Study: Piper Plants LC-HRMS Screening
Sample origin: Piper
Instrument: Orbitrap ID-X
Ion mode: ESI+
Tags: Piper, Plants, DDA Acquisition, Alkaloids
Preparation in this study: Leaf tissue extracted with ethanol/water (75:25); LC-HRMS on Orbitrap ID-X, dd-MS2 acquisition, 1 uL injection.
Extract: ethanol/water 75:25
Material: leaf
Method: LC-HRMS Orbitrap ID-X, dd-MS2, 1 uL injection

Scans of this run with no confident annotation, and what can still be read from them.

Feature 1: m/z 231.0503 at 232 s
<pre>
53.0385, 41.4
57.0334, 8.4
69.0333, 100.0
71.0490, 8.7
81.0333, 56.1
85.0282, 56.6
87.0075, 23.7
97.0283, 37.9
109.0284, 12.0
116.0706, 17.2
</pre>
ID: Tentative composition C9H11O7+. Confidence 0.65.
Ranked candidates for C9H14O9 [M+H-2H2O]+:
- 0.14 O=C(O)CC(=O)OCC1OC(O)C(O)C(O)C1O
- 0.86 not listed
Peak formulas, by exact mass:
- 109.0284 = C6H5O2+
- 97.0283 = C5H5O2+
- 87.0075 = C3H3O3+
- 85.0282 = C4H5O2+
- 81.0333 = C5H5O+
- 71.0490 = C4H7O+
- 69.0333 = C4H5O+
- 57.0334 = C3H5O+
- 53.0385 = C4H5+

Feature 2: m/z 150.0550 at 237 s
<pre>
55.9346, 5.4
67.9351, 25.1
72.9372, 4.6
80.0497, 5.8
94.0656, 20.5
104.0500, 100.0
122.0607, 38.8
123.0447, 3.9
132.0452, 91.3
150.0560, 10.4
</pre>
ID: The ion is C8H8NO2+. This scan alone may not settle the call. Confidence 0.98.
Peak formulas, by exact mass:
- 150.0560 = precursor
- 132.0452 = C8H6NO+ loss of H2O
- 122.0607 = C7H8NO+ loss of CO
- 104.0500 = C7H6N+ loss of CH2O2
- 94.0656 = C6H8N+ loss of C2O2
- 80.0497 = C5H6N+ loss of C3H2O2

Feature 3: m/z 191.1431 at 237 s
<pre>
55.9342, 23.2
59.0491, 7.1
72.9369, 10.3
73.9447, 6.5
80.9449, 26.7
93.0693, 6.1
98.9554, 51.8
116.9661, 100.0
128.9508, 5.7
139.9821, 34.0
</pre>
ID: The ion is C13H19O+. Another ion of the same compound would help confirm this. Much of the strong signal is not assigned to this ion.

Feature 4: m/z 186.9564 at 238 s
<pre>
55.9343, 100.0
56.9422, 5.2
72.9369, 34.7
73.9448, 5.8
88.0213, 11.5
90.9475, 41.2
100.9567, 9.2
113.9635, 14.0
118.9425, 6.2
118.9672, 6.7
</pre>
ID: Likely inorganic or metal-containing ion. Confidence 0.80.

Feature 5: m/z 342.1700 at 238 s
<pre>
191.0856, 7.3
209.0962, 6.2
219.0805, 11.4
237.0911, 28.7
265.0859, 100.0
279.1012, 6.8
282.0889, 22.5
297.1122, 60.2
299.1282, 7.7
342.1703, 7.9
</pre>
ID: The ion is C20H24NO4+. Class: Aporphines. Confidence 1.00.
Ranked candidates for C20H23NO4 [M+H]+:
- 0.30 Magnoflorine, COc1cc2c3c(c1[O-])-c1c(ccc(OC)c1O)CC3[N+](C)(C)CC2
- 0.70 not listed
Peak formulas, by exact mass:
- 342.1703 = precursor
- 299.1282 = C18H19O4+ loss of C2H5N
- 297.1122 = C18H17O4+ loss of C2H7N
- 282.0889 = C17H14O4+•
- 279.1012 = C18H15O3+ loss of C2H9NO
- 265.0859 = C17H13O3+ loss of C3H11NO
- 237.0911 = C16H13O2+
- 209.0962 = C15H13O+
- 191.0856 = C15H11+

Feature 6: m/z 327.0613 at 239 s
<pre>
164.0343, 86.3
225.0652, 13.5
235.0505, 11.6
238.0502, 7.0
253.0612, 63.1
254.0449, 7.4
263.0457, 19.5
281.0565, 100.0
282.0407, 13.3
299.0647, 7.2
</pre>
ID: The ion is C16H11N2O6+. Confidence 0.93.
Peak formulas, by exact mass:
- 254.0449 = C14H8NO4+ loss of C2H3NO2
- 253.0612 = C14H9N2O3+ loss of C2H2O3
- 238.0502 = C14H8NO3+ loss of C2H3NO3
- 225.0652 = C13H9N2O2+
- 164.0343 = C8H6NO3+

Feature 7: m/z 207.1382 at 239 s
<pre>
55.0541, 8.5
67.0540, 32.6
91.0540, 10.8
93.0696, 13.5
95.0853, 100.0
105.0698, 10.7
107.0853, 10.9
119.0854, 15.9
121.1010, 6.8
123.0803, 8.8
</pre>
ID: C13H19O2+; most likely C13H20O3 as [M+H-H2O]+. No structure assigned. This scan alone may not settle the call. Confidence 0.76.
Peak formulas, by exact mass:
- 123.0803 = C8H11O+ loss of C5H8O
- 121.1010 = C9H13+ loss of C4H6O2
- 119.0854 = C9H11+ loss of C4H8O2
- 107.0853 = C8H11+
- 105.0698 = C8H9+
- 95.0853 = C7H11+
- 93.0696 = C7H9+
- 91.0540 = C7H7+
- 67.0540 = C5H7+
- 55.0541 = C4H7+

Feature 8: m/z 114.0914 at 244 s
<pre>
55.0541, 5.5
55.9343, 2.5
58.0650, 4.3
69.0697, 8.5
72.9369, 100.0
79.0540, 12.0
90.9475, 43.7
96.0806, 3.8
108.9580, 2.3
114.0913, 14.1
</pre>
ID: Tentative composition C6H12NO+. Much of the strong signal is not assigned to this ion.

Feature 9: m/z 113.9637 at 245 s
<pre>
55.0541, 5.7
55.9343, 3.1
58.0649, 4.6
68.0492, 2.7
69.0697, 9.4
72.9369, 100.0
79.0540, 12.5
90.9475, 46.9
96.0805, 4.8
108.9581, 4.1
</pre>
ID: Probably not a sample metabolite as such: iron adduct ion, FeC2H4NO+. Confidence 0.97.

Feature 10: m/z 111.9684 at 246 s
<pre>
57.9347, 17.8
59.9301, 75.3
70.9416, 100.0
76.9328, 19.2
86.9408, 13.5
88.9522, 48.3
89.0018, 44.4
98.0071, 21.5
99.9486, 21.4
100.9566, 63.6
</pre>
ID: Likely inorganic or metal-containing ion. Confidence 0.80.

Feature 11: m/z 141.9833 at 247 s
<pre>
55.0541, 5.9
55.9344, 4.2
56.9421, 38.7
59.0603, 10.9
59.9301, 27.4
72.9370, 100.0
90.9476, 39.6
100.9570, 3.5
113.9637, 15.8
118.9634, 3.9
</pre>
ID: Likely inorganic or metal-containing ion. Confidence 0.80.

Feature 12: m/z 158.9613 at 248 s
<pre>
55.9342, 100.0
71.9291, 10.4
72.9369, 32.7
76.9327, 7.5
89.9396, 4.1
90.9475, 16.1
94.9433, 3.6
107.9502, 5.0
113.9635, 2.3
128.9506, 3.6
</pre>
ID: Likely inorganic or metal-containing ion. Confidence 0.80.

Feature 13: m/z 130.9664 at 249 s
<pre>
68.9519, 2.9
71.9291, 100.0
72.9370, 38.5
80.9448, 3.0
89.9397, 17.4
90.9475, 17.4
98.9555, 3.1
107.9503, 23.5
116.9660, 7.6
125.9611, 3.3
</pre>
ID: Likely inorganic or metal-containing ion. Confidence 0.80.

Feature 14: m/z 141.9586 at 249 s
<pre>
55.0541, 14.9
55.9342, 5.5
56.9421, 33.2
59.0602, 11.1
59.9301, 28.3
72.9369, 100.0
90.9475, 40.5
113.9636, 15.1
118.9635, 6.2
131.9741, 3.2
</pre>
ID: Likely inorganic or metal-containing ion. Confidence 0.80.

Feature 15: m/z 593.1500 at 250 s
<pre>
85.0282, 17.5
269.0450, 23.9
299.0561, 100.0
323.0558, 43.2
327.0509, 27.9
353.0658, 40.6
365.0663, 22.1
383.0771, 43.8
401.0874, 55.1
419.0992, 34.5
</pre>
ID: C27H29O15+; most likely C27H28O15 as [M+H]+. No structure assigned. Confidence 0.93.
Peak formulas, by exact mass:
- 401.0874 = C20H17O9+
- 383.0771 = C20H15O8+
- 365.0663 = C20H13O7+
- 353.0658 = C19H13O7+
- 323.0558 = C18H11O6+
- 269.0450 = C15H9O5+
- 85.0282 = C4H5O2+

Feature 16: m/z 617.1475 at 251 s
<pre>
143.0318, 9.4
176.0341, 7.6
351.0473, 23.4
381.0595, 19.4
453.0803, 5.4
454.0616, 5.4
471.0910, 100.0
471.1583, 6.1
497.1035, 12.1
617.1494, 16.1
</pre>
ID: [M+Na]+ of C27H30O15; a weak lead is Orientin 2''-O-rhamnoside, CC1OC(OC2C(c3c(O)cc(O)c4c(=O)cc(-c5ccc(O)c(O)c5)oc34)OC(CO)C(O)C2O)C(O)C(O)C1O or something close to it. Class: Flavonoids. Confidence 0.52.
Peak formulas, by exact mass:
- 617.1494 = precursor
- 497.1035 = C23H22NaO11+
- 453.0803 = C21H18NaO10+
- 381.0595 = C20H13O8+
- 351.0473 = C17H12NaO7+
- 143.0318 = C4H8NaO4+

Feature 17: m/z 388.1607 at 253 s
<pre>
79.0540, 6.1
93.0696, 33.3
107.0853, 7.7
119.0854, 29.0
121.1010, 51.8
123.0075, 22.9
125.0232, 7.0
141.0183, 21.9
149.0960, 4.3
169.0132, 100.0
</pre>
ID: Likely metal adduct ion. Confidence 0.56.

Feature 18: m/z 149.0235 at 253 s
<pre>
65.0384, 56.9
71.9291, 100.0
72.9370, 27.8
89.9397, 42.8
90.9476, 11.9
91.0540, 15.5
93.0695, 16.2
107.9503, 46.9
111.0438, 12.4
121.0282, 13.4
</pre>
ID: Likely inorganic or metal-containing ion. Confidence 0.80.

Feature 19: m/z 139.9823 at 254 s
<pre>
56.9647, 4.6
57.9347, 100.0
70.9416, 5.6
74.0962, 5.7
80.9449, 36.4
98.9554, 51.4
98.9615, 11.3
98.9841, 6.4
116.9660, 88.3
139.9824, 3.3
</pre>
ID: Likely inorganic or metal-containing ion. Confidence 0.80.

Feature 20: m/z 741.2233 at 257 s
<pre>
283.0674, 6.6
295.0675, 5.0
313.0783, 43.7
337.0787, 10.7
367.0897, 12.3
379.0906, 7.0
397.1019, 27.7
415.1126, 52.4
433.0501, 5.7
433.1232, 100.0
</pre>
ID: The ion is C33H41O19+. This scan alone may not settle the call.

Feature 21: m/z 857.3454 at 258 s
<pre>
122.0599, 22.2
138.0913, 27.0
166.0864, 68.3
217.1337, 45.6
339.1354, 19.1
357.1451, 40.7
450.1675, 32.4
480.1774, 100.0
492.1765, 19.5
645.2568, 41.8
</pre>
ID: Tentative composition C41H53N4O16+. Another ion of the same compound would help confirm this. Confidence 0.84.
Peak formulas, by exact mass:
- 492.1765 = C26H26N3O7+
- 357.1451 = C19H21N2O5+
- 339.1354 = C22H17N3O+•
- 217.1337 = C13H17N2O+
- 166.0864 = C9H12NO2+
- 138.0913 = C8H12NO+
- 122.0599 = C7H8NO+

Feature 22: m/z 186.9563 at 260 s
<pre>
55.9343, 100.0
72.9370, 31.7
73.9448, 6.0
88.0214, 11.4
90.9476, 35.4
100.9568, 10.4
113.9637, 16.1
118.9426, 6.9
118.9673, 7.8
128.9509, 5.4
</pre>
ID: Likely inorganic or metal-containing ion. Confidence 0.80.

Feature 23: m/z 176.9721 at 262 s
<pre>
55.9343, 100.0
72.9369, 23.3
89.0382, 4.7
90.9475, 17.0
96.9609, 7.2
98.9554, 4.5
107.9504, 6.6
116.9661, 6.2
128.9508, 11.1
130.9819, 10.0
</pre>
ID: Likely inorganic or metal-containing ion. Confidence 0.80.

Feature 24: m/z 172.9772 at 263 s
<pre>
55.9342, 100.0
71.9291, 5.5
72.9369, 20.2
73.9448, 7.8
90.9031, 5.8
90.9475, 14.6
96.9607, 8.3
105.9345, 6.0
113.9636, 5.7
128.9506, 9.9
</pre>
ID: Likely inorganic or metal-containing ion. Confidence 0.80.

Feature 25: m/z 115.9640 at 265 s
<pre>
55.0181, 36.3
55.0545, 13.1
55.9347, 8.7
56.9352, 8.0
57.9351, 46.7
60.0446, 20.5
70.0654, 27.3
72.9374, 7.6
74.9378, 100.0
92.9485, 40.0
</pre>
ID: Probably not a sample metabolite as such: nickel adduct ion, NiC2H4NO+. Confidence 0.86.

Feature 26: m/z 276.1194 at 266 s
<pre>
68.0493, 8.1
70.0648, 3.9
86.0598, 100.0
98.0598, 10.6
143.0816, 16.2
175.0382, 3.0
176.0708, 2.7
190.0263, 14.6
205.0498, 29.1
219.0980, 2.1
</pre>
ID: C10H18N3O6+; most likely C10H17N3O6 as [M+H]+. No structure assigned. Class: Carboxylic acids and derivatives. Confidence 0.80.
Ranked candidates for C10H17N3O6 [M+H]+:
- 0.25 NCC(=O)N1CC(O)CC1C(=O)NC(CO)C(=O)O
- 0.05 NC(CO)C(=O)N1CC(O)CC1C(=O)NCC(=O)O (in silico)
- 0.70 not listed
Peak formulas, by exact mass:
- 143.0816 = C6H11N2O2+
- 98.0598 = C5H8NO+
- 86.0598 = C4H8NO+
- 68.0493 = C4H6N+

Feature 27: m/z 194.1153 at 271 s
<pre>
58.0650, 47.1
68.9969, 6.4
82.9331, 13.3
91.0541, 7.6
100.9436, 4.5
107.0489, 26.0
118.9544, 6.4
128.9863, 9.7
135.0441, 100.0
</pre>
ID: C11H16NO2+; most likely C11H15NO2 as [M+H]+. No structure assigned. Confidence 0.86.
Ranked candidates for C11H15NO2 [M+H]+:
- 0.28 Butyl 4-aminobenzoate, CCCCOC(=O)c1ccc(N)cc1
- 0.05 pentyl pyridine-4-carboxylate, CCCCCOC(=O)c1ccncc1
- 0.67 not listed
Peak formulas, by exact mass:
- 135.0441 = C8H7O2+ loss of C3H9N
- 107.0489 = C7H7O+ loss of C4H9NO
- 91.0541 = C7H7+
- 68.9969 = C3HO2+
- 58.0650 = C3H8N+

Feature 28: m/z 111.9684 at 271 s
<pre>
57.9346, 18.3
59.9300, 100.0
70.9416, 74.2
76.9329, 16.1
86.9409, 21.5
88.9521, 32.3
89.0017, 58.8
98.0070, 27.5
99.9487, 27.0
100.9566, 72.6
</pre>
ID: Likely inorganic or metal-containing ion. Confidence 0.80.

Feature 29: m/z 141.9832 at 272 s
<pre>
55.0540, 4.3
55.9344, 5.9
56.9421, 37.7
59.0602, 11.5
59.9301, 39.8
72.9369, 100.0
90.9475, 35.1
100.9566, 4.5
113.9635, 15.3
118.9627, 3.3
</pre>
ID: Likely inorganic or metal-containing ion. Confidence 0.80.

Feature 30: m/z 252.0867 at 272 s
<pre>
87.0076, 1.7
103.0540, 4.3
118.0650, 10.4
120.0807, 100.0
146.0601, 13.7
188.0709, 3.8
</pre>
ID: Tentatively n-carboxyacetyl-d-phenylalanine, O=C(O)CC(=O)NC(Cc1ccccc1)C(=O)O (C12H13NO5, [M+H]+). Confidence 0.51.
Ranked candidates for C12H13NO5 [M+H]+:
- 0.51 n-carboxyacetyl-d-phenylalanine, O=C(O)CC(=O)NC(Cc1ccccc1)C(=O)O
- 0.49 not listed
Peak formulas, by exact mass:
- 146.0601 = C9H8NO+
- 120.0807 = C8H10N+
- 118.0650 = C8H8N+
- 103.0540 = C8H7+
